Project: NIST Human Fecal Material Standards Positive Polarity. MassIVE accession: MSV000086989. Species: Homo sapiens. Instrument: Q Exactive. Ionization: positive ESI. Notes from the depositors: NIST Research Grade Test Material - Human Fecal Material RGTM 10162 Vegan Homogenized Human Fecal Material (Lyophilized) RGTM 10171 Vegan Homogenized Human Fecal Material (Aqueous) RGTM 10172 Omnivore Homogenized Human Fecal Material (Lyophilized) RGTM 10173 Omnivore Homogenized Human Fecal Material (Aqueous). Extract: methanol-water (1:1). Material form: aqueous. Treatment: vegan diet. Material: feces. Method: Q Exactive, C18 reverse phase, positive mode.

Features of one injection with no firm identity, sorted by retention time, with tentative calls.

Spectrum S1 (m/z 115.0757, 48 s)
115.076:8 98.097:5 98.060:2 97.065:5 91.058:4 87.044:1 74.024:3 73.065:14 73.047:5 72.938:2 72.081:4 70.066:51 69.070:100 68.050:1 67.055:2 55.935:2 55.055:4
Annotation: Losses from the precursor: C2H2O to 73.065, CH2O2 to 69.070. Fragments with one fitting formula: 73.065 C4H9O+, 70.066 C4H8N+, 69.070 C5H9+. Formula: undetermined. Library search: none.

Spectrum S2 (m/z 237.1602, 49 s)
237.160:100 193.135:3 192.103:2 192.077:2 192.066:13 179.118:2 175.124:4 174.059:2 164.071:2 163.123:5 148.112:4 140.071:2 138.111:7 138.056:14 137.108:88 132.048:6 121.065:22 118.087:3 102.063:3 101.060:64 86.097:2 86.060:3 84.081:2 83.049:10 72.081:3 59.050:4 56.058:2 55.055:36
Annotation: Best ion formula, uncertain: C13H21N2O2+.
Annotated peaks: m/z 55.055 C4H7+; m/z 59.050 C3H7O+; m/z 83.049 C5H7O+; m/z 101.060 C5H9O2+; m/z 121.065 C8H9O+; m/z 137.108 C8H13N2+; m/z 138.056 C7H8NO2+ (C6H13N lost); m/z 148.112 C10H14N+ (C3H7NO2 lost); m/z 163.123 C10H15N2+ (C3H6O2 lost); m/z 175.124 C11H15N2+ (C2H6O2 lost); m/z 237.160 C13H21N2O2+ (precursor)

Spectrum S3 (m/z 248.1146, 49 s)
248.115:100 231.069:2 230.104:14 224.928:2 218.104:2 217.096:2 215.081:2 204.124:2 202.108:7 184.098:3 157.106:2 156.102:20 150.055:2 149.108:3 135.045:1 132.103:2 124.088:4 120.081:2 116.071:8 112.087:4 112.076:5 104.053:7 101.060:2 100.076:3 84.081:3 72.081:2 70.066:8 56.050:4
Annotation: Best ion formula, uncertain: C11H14N5O2+.
Annotated peaks: m/z 56.050 C3H6N+; m/z 70.066 C4H8N+; m/z 72.081 C4H10N+; m/z 84.081 C5H10N+; m/z 100.076 C5H10NO+; m/z 101.060 C5H9O2+; m/z 112.076 C6H10NO+; m/z 112.087 C5H10N3+; m/z 116.071 C5H10NO2+; m/z 120.081 C8H10N+; m/z 124.088 C6H10N3+; m/z 135.045 C8H7O2+; m/z 149.108 C9H13N2+ (C2HN3O2 lost); m/z 150.055 C8H8NO2+ (C3H6N4 lost); m/z 215.081 C10H9N5O+•; m/z 217.096 C10H11N5O+•; m/z 218.104 C10H12N5O+ (CH2O lost); m/z 230.104 C11H12N5O+ (H2O lost); m/z 248.115 C11H14N5O2+ (precursor)

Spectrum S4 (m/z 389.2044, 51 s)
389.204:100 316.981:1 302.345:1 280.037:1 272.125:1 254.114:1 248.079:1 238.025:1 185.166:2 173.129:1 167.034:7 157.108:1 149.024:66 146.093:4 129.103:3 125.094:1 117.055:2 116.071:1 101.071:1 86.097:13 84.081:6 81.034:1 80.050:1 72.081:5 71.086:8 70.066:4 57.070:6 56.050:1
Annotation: Likely formula C16H28N4O7 ([M+H]+, ion C16H29N4O7+). A better scan would help confirm this.
Annotated peaks: m/z 57.070 C4H9+; m/z 70.066 C4H8N+; m/z 71.086 C5H11+; m/z 72.081 C4H10N+; m/z 84.081 C5H10N+; m/z 86.097 C5H12N+; m/z 129.103 C6H13N2O+; m/z 146.093 C5H12N3O2+; m/z 149.024 C8H5O3+; m/z 167.034 C8H7O4+; m/z 389.204 C16H29N4O7+ (precursor)
Possible structures for C16H28N4O7 [M+H]+ (probability): Glu-Gln-Leu, CC(C)CC(NC(=O)C(CCC(N)=O)NC(=O)C(N)CCC(=O)O)C(=O)O (0.16); Gln-Glu-Leu, CC(C)CC(NC(=O)C(CCC(=O)O)NC(=O)C(N)CCC(N)=O)C(=O)O (0.06); Glu-Gln-Ile, CCC(C)C(NC(=O)C(CCC(N)=O)NC(=O)C(N)CCC(=O)O)C(=O)O (0.03); none of these (0.75)

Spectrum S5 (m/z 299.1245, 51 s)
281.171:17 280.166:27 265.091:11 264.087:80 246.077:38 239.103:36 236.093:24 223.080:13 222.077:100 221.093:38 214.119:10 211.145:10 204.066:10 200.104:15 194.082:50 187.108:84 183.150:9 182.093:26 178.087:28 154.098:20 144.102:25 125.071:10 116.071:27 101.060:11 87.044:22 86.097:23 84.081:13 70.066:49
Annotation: Best ion formula, uncertain: C13H19N2O6+.
Annotated peaks: m/z 70.066 C4H8N+; m/z 84.081 C5H10N+; m/z 86.097 C5H12N+; m/z 87.044 C4H7O2+; m/z 101.060 C5H9O2+; m/z 116.071 C5H10NO2+; m/z 125.071 C6H9N2O+; m/z 144.102 C7H14NO2+; m/z 178.087 C10H12NO2+; m/z 183.150 C10H19N2O+; m/z 187.108 C8H15N2O3+; m/z 194.082 C10H12NO3+; m/z 204.066 C11H10NO3+ (C2H9NO3 lost); m/z 211.145 C11H19N2O2+ (C2O4 lost); m/z 221.093 C11H13N2O3+ (C2H6O3 lost); m/z 222.077 C11H12NO4+ (C2H7NO2 lost); m/z 236.093 C12H14NO4+ (CH5NO2 lost); m/z 239.103 C11H15N2O4+ (C2H4O2 lost); m/z 246.077 C13H12NO4+ (2 H2O + NH3 lost); m/z 264.087 C13H14NO5+ (H2O + NH3 lost)
Possible structures for C13H15NO6 [M+NH4]+ (probability): O=C(O)CCc1cc(O)c2n(c1=O)C(C(=O)O)CCC2 (0.16); none of these (0.84)

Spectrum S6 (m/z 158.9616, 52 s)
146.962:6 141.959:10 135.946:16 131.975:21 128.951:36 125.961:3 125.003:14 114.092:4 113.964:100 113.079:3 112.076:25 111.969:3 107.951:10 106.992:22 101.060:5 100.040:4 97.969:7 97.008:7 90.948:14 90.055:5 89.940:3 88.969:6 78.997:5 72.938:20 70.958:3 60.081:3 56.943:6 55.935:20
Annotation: Reads as inorganic or metal-containing ion.

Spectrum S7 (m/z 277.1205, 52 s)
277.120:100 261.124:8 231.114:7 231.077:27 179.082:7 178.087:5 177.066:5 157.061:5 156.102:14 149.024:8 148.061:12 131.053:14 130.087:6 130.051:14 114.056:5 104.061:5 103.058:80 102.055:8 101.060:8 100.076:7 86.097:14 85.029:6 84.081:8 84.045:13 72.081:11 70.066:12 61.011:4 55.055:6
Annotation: Fragments with one fitting formula: 157.061 C6H9N2O3+, 156.102 C8H14NO2+, 148.061 C5H10NO4+, 130.087 C6H12NO2+, 130.051 C5H8NO3+, 114.056 C5H8NO2+, 102.055 C4H8NO2+, 101.060 C5H9O2+, 100.076 C5H10NO+, 86.097 C5H12N+, 85.029 C4H5O2+, 84.081 C5H10N+, 84.045 C4H6NO+, 72.081 C4H10N+, 70.066 C4H8N+, 55.055 C4H7+. Formula: undetermined. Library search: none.

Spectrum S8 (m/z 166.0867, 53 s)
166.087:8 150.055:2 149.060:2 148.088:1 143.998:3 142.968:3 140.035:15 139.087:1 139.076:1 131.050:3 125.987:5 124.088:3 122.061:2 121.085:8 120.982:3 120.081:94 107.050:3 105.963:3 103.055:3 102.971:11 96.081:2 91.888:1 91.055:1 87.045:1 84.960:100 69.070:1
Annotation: Composition C9H12NO2+; not identified further. Possibly formed in the source. Much of the strong signal is not assigned to this ion.

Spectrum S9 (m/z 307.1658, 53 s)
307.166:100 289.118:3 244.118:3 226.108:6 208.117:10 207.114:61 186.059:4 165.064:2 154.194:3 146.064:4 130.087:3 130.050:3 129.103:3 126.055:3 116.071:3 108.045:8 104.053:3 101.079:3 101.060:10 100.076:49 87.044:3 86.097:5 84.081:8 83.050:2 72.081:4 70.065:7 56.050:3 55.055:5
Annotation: Best ion formula, uncertain: C16H23N2O4+. The call may need more than this one scan.
Annotated peaks: m/z 55.055 C4H7+; m/z 56.050 C3H6N+; m/z 70.065 C4H8N+; m/z 72.081 C4H10N+; m/z 83.050 C5H7O+; m/z 84.081 C5H10N+; m/z 86.097 C5H12N+; m/z 87.044 C4H7O2+; m/z 100.076 C5H10NO+; m/z 101.060 C5H9O2+; m/z 108.045 C6H6NO+; m/z 116.071 C5H10NO2+; m/z 126.055 C6H8NO2+; m/z 129.103 C6H13N2O+; m/z 130.050 C5H8NO3+; m/z 130.087 C6H12NO2+; m/z 207.114 C11H15N2O2+; m/z 226.108 C11H16NO4+ (C5H7N lost); m/z 307.166 C16H23N2O4+ (precursor)

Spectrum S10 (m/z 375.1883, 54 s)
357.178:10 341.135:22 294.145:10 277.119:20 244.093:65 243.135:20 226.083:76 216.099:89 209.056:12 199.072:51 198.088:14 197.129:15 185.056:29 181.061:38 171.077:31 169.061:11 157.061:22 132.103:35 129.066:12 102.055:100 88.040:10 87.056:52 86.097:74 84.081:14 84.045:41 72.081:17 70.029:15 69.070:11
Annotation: [M+H]+ of C15H26N4O7; a weak lead is Asn-Glu-Ile, CCC(C)C(NC(=O)C(CCC(=O)O)NC(=O)C(N)CC(N)=O)C(=O)O or something close to it.
Annotated peaks: m/z 69.070 C5H9+; m/z 70.029 C3H4NO+; m/z 72.081 C4H10N+; m/z 84.045 C4H6NO+; m/z 84.081 C5H10N+; m/z 86.097 C5H12N+; m/z 87.056 C3H7N2O+; m/z 88.040 C3H6NO2+; m/z 102.055 C4H8NO2+; m/z 129.066 C5H9N2O2+; m/z 132.103 C6H14NO2+; m/z 157.061 C6H9N2O3+; m/z 169.061 C7H9N2O3+; m/z 171.077 C7H11N2O3+; m/z 181.061 C8H9N2O3+; m/z 185.056 C7H9N2O4+; m/z 197.129 C10H17N2O2+; m/z 198.088 C8H12N3O3+; m/z 199.072 C8H11N2O4+; m/z 216.099 C8H14N3O4+; m/z 226.083 C9H12N3O4+; m/z 243.135 C11H19N2O4+; m/z 244.093 C9H14N3O5+; m/z 277.119 C14H17N2O4+ (CH10N2O3 lost); m/z 294.145 C14H20N3O4+ (CH7NO3 lost); m/z 357.178 C15H25N4O6+ (H2O lost)
Possible structures for C15H26N4O7 [M+H]+ (probability): Asn-Glu-Ile, CCC(C)C(NC(=O)C(CCC(=O)O)NC(=O)C(N)CC(N)=O)C(=O)O (0.34); Asn-Glu-Leu, CC(C)CC(NC(=O)C(CCC(=O)O)NC(=O)C(N)CC(N)=O)C(=O)O (0.03); none of these (0.63)

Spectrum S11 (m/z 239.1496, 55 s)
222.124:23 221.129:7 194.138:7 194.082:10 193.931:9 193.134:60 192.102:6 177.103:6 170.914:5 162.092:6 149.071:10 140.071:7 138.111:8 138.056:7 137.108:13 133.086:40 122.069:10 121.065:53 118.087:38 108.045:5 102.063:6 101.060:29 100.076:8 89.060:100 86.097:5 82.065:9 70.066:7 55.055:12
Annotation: Best ion formula, uncertain: C10H23O6+.
Annotated peaks: m/z 55.055 C4H7+; m/z 89.060 C4H9O2+; m/z 101.060 C5H9O2+; m/z 121.065 C8H9O+; m/z 133.086 C6H13O3+
Possible structures for C10H22O6 [M+H]+ (probability): pentaethylene glycol, OCCOCCOCCOCCOCCO (0.45); none of these (0.55)

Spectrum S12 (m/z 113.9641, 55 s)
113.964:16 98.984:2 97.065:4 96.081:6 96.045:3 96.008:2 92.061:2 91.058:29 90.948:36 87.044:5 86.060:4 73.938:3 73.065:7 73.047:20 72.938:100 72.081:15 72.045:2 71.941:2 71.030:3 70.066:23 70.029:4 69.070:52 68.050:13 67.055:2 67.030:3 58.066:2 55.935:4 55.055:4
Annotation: Reads as iron adduct ion (FeC2H4NO+).

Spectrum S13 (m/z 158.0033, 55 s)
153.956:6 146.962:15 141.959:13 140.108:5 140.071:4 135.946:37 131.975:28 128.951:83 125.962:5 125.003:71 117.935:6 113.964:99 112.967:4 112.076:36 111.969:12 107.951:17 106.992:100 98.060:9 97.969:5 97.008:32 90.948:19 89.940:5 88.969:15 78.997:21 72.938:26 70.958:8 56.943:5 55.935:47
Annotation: Reads as inorganic or metal-containing ion.

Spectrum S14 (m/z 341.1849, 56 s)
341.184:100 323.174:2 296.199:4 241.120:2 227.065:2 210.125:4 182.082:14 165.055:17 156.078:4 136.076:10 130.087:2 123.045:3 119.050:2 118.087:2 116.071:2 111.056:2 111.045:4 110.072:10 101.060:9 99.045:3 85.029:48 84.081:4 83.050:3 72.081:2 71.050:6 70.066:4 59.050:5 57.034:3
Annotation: Fragments with one fitting formula: 136.076 C8H10NO+, 123.045 C7H7O2+, 116.071 C5H10NO2+, 111.045 C6H7O2+, 110.072 C5H8N3+, 101.060 C5H9O2+, 99.045 C5H7O2+, 85.029 C4H5O2+, 84.081 C5H10N+, 83.050 C5H7O+, 71.050 C4H7O+, 70.066 C4H8N+, 59.050 C3H7O+, 57.034 C3H5O+. Formula: undetermined. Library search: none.

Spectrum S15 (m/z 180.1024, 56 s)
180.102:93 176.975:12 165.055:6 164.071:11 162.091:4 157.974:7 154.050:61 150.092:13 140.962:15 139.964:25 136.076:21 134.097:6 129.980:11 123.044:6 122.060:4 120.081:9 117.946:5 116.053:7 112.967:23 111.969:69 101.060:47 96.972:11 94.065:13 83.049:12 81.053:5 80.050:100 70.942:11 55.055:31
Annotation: Tentatively carboxybutylpyridinium, O=C(O)CCCC[n+]1ccccc1 (C10H14NO2, [M]+).
Annotated peaks: m/z 55.055 C4H7+; m/z 80.050 C5H6N+; m/z 83.049 C5H7O+ (C5H7NO lost); m/z 94.065 C6H8N+ (C4H6O2 lost); m/z 101.060 C5H9O2+ (C5H5N lost); m/z 120.081 C8H10N+ (C2H4O2 lost); m/z 122.060 C7H8NO+ (C3H6O lost); m/z 123.044 C7H7O2+ (C3H7N lost); m/z 134.097 C9H12N+ (CH2O2 lost); m/z 136.076 C8H10NO+ (C2H4O lost); m/z 150.092 C9H12NO+ (CH2O lost); m/z 162.091 C10H12NO+ (H2O lost); m/z 164.071 C9H10NO2+ (CH4 lost); m/z 180.102 C10H14NO2+ (precursor)
Possible structures for C10H14NO2 [M]+ (probability): carboxybutylpyridinium, O=C(O)CCCC[n+]1ccccc1 (0.59); none of these (0.41)

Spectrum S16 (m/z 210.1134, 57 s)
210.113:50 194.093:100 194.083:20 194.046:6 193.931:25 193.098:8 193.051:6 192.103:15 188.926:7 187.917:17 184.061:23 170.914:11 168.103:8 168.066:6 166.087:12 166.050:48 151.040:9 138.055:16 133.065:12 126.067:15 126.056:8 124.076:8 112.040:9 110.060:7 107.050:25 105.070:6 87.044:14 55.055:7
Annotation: Composition C11H16NO3+; not identified further. A better scan would help confirm this.

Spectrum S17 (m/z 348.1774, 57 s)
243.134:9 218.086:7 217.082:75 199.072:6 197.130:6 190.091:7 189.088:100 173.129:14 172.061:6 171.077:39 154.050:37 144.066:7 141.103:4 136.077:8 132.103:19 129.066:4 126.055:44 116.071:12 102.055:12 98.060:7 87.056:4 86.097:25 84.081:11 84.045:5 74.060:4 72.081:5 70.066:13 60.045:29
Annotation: [M+H]+ of C14H25N3O7; a weak lead is Ser-Glu-Ile, CCC(C)C(NC(=O)C(CCC(=O)O)NC(=O)C(N)CO)C(=O)O or something close to it.
Annotated peaks: m/z 60.045 C2H6NO+; m/z 70.066 C4H8N+; m/z 72.081 C4H10N+; m/z 74.060 C3H8NO+; m/z 84.045 C4H6NO+; m/z 84.081 C5H10N+; m/z 86.097 C5H12N+; m/z 87.056 C3H7N2O+; m/z 98.060 C5H8NO+; m/z 102.055 C4H8NO2+; m/z 116.071 C5H10NO2+; m/z 126.055 C6H8NO2+; m/z 129.066 C5H9N2O2+; m/z 132.103 C6H14NO2+; m/z 136.077 C8H10NO+; m/z 141.103 C7H13N2O+; m/z 144.066 C6H10NO3+; m/z 154.050 C7H8NO3+; m/z 171.077 C7H11N2O3+; m/z 172.061 C7H10NO4+; m/z 173.129 C8H17N2O2+; m/z 189.088 C7H13N2O4+; m/z 197.130 C10H17N2O2+; m/z 199.072 C8H11N2O4+; m/z 217.082 C8H13N2O5+; m/z 243.134 C11H19N2O4+
Possible structures for C14H25N3O7 [M+H]+ (probability): Ser-Glu-Leu, CC(C)CC(NC(=O)C(CCC(=O)O)NC(=O)C(N)CO)C(=O)O (0.24); Ser-Glu-Ile, CCC(C)C(NC(=O)C(CCC(=O)O)NC(=O)C(N)CO)C(=O)O (0.07); none of these (0.69)

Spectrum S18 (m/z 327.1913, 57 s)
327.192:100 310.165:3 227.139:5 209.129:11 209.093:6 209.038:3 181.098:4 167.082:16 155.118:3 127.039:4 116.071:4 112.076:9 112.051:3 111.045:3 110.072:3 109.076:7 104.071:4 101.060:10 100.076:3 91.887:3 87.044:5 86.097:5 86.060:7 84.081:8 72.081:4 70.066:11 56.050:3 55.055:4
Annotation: Likely formula C16H26N2O5 ([M+H]+, ion C16H27N2O5+).
Annotated peaks: m/z 55.055 C4H7+; m/z 56.050 C3H6N+; m/z 70.066 C4H8N+; m/z 72.081 C4H10N+; m/z 84.081 C5H10N+; m/z 86.060 C4H8NO+; m/z 86.097 C5H12N+; m/z 87.044 C4H7O2+; m/z 100.076 C5H10NO+; m/z 101.060 C5H9O2+; m/z 104.071 C4H10NO2+; m/z 109.076 C6H9N2+; m/z 111.045 C6H7O2+; m/z 112.076 C6H10NO+; m/z 116.071 C5H10NO2+; m/z 127.039 C6H7O3+; m/z 155.118 C8H15N2O+; m/z 167.082 C8H11N2O2+; m/z 181.098 C9H13N2O2+; m/z 209.093 C10H13N2O3+; m/z 209.129 C11H17N2O2+; m/z 227.139 C11H19N2O3+; m/z 310.165 C16H24NO5+ (NH3 lost); m/z 327.192 C16H27N2O5+ (precursor)
Possible structures for C16H26N2O5 [M+H]+ (probability): CC(C)(C)OC(=O)N1CCCC(C(=O)N2CCCC2C(=O)O)C1 (0.43); none of these (0.57)

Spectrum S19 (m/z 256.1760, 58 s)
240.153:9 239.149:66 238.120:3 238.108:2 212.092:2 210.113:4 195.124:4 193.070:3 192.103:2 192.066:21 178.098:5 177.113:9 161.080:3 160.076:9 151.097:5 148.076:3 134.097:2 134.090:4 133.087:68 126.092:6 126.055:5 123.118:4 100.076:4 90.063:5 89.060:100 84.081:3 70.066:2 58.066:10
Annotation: [M+NH4]+ of C10H22O6, probably pentaethylene glycol, OCCOCCOCCOCCOCCO. Likely class: Organooxygen compounds.
Annotated peaks: m/z 89.060 C4H9O2+ (piece *CCOCCO); m/z 123.118 C9H15+; m/z 133.087 C6H13O3+ (piece *CCOCCOCCO); m/z 151.097 C6H15O4+ (piece *OCCOCCOCCO); m/z 177.113 C8H17O4+ (piece *CCOCCOCCOCCO); m/z 239.149 C10H23O6+ (NH3 lost)
Possible structures for C10H22O6 [M+NH4]+ (probability): pentaethylene glycol, OCCOCCOCCOCCOCCO (0.87); none of these (0.13)
